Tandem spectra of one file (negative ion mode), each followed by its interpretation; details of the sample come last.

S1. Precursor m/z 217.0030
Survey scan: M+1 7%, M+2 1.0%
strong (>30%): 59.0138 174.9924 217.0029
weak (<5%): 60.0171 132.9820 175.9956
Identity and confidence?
Losses from the precursor: C2H2O to 174.9924. By mass alone: 59.0138 C2H3O2-. Observed at 13.5 min. Collision energy 30.

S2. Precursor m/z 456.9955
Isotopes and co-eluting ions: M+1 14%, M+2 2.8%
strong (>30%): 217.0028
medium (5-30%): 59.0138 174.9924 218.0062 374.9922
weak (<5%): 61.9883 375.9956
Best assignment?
Reads as metal adduct ion. Observed at 13.5 min. Collision energy 30.

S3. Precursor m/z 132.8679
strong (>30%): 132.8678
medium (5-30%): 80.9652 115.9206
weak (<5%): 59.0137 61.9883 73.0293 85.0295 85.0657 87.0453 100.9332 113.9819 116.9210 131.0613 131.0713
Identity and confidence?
No annotation. Observed at 13.6 min. Collision energy 30.

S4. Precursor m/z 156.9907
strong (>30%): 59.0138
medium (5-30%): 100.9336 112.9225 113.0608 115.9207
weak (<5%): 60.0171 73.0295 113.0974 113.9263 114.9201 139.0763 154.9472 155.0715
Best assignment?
Losses from the precursor: H3PO4 to 59.0138. By mass alone: 59.0138 C2H3O2-. The spectrum may be mixed. Observed at 13.6 min. Collision energy 30.

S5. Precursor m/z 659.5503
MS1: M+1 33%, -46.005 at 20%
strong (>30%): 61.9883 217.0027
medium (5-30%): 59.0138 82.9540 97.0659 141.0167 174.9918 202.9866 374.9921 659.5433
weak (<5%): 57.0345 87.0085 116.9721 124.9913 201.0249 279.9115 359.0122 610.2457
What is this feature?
By mass alone: 97.0659 C6H9O-, 59.0138 C2H3O2-. Formula candidates: C37H76N2O5P-, score 0.32. Observed at 13.6 min. Collision energy 30.

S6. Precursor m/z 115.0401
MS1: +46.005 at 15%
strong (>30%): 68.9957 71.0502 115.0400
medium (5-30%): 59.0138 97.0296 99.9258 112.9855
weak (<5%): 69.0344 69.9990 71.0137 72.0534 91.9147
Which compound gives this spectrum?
C5H7O3-; most likely C5H8O3 as [M-H]-. No structure assigned. Observed at 13.7 min. Collision energy 30.

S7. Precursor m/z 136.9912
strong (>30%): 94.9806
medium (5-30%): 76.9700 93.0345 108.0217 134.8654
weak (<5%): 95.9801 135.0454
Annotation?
Reads as inorganic or metal-containing ion. The spectrum may be mixed. Observed at 13.7 min. Collision energy 30.

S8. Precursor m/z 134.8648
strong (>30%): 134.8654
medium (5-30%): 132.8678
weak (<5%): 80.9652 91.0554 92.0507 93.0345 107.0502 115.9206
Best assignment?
Reads as inorganic or metal-containing ion. Observed at 13.7 min. Collision energy 30.

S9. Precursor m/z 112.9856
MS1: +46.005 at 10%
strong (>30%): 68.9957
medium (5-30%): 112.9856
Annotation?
[M-H]- of C2HF3O2; a weak lead is Trifluoroacetic acid, O=C(O)C(F)(F)F or something close to it. Likely class: Carboxylic acids and derivatives. Observed at 13.8 min. Collision energy 30.
Chance of each structure for C2HF3O2 [M-H]-: Trifluoroacetic acid, O=C(O)C(F)(F)F, p=49% | none of these, p=51%
Peak formulas, by exact mass: m/z 112.9856 precursor | m/z 68.9957 CF3-

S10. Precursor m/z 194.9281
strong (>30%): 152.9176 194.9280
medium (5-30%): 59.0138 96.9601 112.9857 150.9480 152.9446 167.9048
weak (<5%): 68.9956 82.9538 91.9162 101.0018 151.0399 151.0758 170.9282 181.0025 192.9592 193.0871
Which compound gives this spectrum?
Reads as inorganic or metal-containing ion. Observed at 13.8 min. Collision energy 30.

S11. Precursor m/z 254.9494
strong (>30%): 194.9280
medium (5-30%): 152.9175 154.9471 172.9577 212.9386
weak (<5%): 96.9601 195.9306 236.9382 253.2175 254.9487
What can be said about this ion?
Reads as inorganic or metal-containing ion. The spectrum may be mixed. Observed at 13.8 min. Collision energy 30.

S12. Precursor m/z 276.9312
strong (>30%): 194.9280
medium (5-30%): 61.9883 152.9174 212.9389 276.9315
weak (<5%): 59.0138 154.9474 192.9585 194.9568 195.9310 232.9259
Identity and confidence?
Reads as inorganic or metal-containing ion. Observed at 13.8 min. Collision energy 30.

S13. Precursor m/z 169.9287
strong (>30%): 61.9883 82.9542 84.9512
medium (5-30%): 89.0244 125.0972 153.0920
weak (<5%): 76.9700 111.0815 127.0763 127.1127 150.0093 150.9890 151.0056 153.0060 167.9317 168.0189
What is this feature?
No annotation. Observed at 13.8 min. Collision energy 30.

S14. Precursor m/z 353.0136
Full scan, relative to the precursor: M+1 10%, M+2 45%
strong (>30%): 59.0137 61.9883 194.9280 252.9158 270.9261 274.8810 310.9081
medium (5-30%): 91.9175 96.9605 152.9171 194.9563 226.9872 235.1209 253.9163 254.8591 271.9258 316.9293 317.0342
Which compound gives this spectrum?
Reads as inorganic or metal-containing ion. Observed at 13.8 min. Collision energy 30.

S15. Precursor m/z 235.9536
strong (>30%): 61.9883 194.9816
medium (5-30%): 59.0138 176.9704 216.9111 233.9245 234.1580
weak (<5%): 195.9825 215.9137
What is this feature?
Reads as inorganic or metal-containing ion. Observed at 13.8 min. Collision energy 30.

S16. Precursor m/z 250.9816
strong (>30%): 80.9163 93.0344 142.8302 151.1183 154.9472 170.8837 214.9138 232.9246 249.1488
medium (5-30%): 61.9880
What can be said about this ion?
Reads as inorganic or metal-containing ion. Observed at 13.8 min. Collision energy 30.

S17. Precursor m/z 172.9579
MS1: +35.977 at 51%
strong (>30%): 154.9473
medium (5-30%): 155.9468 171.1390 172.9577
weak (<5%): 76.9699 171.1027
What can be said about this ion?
Losses from the precursor: H2O to 154.9473. Formula candidates: C5H2ClN2OS-, score 0.38. Observed at 13.9 min. Collision energy 30.

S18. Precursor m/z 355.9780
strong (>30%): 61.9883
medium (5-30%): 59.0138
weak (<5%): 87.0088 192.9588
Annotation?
By mass alone: 59.0138 C2H3O2-. Formula candidates: C14H5ClF2NO6-, score 0.60. Observed at 13.9 min. Collision energy 30.

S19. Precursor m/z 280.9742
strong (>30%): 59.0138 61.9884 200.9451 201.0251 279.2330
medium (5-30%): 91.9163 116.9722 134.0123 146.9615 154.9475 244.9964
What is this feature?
Losses from the precursor: HCl to 244.9964. By mass alone: 59.0138 C2H3O2-. Observed at 13.9 min. Collision energy 30.

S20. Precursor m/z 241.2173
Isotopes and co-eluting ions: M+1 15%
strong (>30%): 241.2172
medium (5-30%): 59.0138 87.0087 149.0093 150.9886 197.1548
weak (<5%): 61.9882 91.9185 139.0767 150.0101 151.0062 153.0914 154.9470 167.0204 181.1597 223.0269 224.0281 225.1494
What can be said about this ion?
Best ion formula, uncertain: C15H29O2-. Observed at 13.9 min. Collision energy 30.

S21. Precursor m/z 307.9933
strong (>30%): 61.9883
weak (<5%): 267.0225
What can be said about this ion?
Formula candidates: C9H11ClN3O3S2-, score 0.27. Observed at 13.9 min. Collision energy 30.

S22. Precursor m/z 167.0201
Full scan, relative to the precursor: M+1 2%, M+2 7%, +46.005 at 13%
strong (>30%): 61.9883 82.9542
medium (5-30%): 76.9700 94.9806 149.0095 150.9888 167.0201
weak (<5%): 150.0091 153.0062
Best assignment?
Likely magnesium adduct ion: MgC3H10NO3Cl-. Observed at 13.9 min. Collision energy 30.

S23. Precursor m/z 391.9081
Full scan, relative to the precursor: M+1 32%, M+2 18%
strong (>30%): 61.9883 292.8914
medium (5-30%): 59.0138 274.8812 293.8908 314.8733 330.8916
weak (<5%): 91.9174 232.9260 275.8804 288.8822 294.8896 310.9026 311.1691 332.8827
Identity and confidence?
Reads as inorganic or metal-containing ion. Observed at 13.9 min. Collision energy 30.

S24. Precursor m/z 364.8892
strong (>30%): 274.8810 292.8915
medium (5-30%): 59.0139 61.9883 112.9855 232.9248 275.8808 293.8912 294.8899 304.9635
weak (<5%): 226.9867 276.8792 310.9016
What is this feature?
Reads as inorganic or metal-containing ion. Observed at 13.9 min. Collision energy 30.

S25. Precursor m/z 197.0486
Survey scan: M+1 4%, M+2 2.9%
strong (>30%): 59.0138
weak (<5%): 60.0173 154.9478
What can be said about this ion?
By mass alone: 59.0138 C2H3O2-. Formula candidates: C6H13O5S-, score 0.84; C8H10N2O2P-, score 0.16. Top candidate: [M-H]- of C6H14O5S. Observed at 13.9 min. Collision energy 30.

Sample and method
Sample origin: Homo sapiens
Mass spectrometer: Thermo Q Exactive Orbitrap
Sample metadata: clinical group: healthy control; material: blood serum; chromatography: Reversed phase; ACQUITY UPLC BEH C18 (50 x 2.1 mm, 1.7 µm); treatment: C; sample source: Blood serum
Title: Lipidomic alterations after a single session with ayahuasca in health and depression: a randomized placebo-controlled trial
